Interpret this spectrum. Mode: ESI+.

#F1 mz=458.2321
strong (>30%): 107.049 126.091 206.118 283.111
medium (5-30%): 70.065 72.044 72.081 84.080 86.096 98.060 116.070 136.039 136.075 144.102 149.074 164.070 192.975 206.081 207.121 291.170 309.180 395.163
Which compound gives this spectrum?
Candidate ion formulas, none certain: C29H32NO4+ 0.78. If C29H32NO4+: fragments: 395.163 C27H23O3+, 283.111 C21H15O+, 206.118 C12H16NO2+, 206.081 C11H12NO3+, 164.070 C9H10NO2+, 144.102 C7H14NO2+, 136.075 C8H10NO+, 136.039 C7H6NO2+, 126.091 C7H12NO+, 116.070 C5H10NO2+, 107.049 C7H7O+, 98.060 C5H8NO+, 86.096 C5H12N+, 84.080 C5H10N+, 72.081 C4H10N+, 72.044 C3H6NO+, 70.065 C4H8N+. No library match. tR 4.4 min.

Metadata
Species: Mus musculus
Instrument: Q Exactive
Study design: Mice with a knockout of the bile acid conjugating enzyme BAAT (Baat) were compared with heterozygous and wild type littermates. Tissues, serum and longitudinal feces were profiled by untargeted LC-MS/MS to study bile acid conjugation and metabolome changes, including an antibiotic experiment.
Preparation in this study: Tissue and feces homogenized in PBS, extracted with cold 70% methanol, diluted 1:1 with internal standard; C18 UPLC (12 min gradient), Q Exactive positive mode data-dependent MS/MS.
Material: feces
Extract: 70% methanol
Genotype: Baat knockout
Data set: BAAT knockout mouse metabolome
